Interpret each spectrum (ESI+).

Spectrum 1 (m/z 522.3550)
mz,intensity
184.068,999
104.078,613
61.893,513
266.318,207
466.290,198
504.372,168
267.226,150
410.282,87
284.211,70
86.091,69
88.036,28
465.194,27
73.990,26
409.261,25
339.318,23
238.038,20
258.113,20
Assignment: Tentative composition C26H53NO7P+. Much of the strong signal is not assigned to this ion. Retention 1634 s.

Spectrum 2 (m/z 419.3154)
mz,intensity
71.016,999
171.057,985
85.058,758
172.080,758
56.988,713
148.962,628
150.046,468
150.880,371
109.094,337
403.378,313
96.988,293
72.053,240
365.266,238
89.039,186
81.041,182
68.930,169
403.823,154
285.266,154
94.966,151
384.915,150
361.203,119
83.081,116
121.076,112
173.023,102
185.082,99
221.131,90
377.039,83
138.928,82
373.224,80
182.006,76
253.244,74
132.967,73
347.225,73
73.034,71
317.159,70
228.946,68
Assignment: Tentative composition C26H43O4+. Much of the strong signal is not assigned to this ion. Retention 1635 s.

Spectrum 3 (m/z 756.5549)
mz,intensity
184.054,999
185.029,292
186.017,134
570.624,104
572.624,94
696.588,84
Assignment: Tentative composition C42H79NO8P+. A better scan would help confirm this. Much of the strong signal is not assigned to this ion. Retention 1636 s.

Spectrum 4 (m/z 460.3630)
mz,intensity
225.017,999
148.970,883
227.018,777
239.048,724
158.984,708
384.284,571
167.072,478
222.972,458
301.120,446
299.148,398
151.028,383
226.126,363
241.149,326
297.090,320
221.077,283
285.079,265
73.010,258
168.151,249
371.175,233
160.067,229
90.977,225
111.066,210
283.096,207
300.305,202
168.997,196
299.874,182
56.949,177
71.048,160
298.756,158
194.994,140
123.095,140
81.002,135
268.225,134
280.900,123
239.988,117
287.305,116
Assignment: Tentative composition C25H50NO6+. Much of the strong signal is not assigned to this ion. Retention 1637 s.

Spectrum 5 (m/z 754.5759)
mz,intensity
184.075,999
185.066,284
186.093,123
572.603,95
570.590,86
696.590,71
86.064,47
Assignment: Tentative composition C43H81NO7P+. Retention 1637 s.
Peaks: 184.075 = C12H10NO+

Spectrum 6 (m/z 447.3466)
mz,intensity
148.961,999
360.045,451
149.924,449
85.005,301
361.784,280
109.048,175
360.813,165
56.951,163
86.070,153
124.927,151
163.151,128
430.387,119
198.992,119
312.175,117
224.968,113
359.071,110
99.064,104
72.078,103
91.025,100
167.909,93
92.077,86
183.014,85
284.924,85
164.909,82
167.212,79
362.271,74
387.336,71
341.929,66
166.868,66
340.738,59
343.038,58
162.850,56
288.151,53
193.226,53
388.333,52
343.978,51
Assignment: Tentative composition C28H47O4+. Much of the strong signal is not assigned to this ion. Retention 1638 s.

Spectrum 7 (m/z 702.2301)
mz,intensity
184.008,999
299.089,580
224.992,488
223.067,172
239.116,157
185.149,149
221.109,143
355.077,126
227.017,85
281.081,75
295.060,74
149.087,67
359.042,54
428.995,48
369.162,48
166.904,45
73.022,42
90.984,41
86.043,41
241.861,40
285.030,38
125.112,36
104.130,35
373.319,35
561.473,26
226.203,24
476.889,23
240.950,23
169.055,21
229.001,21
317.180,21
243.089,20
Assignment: No formula scored well. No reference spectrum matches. Retention 1639 s.

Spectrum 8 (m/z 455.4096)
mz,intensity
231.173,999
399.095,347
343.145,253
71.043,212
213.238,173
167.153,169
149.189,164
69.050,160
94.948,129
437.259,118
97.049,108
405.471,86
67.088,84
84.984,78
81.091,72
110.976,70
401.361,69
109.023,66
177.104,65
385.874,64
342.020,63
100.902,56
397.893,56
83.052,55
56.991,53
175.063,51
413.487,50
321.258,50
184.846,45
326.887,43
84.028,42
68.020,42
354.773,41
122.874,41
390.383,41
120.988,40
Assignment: Tentative composition C28H55O4+. Retention 1639 s.

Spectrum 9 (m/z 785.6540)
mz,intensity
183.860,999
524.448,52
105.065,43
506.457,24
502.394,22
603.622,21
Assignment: Tentative composition C45H90N2O6P+. Much of the strong signal is not assigned to this ion. Retention 1639 s.

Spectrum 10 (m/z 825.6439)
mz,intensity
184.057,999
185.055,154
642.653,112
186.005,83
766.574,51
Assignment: Tentative composition C45H91N2NaO7P+. Another ion of the same compound would help confirm this. Retention 1640 s.
Peaks: 184.057 = C6H11NNaO4+; 185.055 = C7H9N2O4+; 642.653 = C44H84NO+

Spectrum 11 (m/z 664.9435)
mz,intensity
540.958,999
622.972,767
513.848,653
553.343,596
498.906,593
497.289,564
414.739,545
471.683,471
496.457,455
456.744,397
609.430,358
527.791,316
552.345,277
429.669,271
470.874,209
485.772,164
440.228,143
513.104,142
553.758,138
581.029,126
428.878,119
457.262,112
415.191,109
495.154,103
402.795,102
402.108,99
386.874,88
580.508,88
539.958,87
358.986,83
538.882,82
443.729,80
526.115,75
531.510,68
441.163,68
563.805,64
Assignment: Likely inorganic or metal-containing ion. Retention 1641 s.

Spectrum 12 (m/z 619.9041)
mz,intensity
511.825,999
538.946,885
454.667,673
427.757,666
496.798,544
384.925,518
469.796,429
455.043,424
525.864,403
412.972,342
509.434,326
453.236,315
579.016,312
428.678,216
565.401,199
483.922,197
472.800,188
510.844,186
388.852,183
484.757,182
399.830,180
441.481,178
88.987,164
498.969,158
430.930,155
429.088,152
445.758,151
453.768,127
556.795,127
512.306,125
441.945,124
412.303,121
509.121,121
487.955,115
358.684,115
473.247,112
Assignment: Likely inorganic or metal-containing ion. Retention 1641 s.

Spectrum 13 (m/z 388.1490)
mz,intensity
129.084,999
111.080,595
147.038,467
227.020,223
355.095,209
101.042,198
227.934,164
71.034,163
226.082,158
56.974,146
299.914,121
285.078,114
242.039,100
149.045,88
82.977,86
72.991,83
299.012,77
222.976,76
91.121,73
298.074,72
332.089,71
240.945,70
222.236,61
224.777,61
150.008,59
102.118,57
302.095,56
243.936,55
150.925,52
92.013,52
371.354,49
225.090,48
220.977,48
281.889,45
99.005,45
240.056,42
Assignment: No formula scored well. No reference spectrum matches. Retention 1641 s.

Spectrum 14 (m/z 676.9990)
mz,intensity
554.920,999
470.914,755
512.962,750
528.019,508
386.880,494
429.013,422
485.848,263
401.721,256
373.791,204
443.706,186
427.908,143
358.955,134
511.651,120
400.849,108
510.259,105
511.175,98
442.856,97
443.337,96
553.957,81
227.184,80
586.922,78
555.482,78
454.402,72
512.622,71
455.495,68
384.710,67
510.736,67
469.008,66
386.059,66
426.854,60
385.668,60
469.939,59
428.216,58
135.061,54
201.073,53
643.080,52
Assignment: Likely inorganic or metal-containing ion. Retention 1643 s.

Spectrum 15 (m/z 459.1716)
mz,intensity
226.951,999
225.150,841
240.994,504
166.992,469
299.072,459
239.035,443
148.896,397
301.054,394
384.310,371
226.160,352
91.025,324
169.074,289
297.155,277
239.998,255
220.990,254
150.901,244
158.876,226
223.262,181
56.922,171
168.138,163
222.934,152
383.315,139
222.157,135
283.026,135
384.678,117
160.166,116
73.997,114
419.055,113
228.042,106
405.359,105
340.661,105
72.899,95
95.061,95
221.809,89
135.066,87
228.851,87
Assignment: No formula scored well. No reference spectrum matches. Retention 1643 s.

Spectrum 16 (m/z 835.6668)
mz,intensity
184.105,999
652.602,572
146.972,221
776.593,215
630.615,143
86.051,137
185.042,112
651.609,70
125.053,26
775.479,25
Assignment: Tentative composition C47H93N2NaO6P+. Retention 1643 s.

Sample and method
Organism or sample type: Homo sapiens
Mass spectrometer: Orbitrap Eclipse
Material: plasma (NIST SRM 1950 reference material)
Method: MS/MS in quadrupole linear ion trap
Study: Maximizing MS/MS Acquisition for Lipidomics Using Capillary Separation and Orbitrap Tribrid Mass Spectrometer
Keywords: lipidomics, nanoLC, tribrid instrument
Accession: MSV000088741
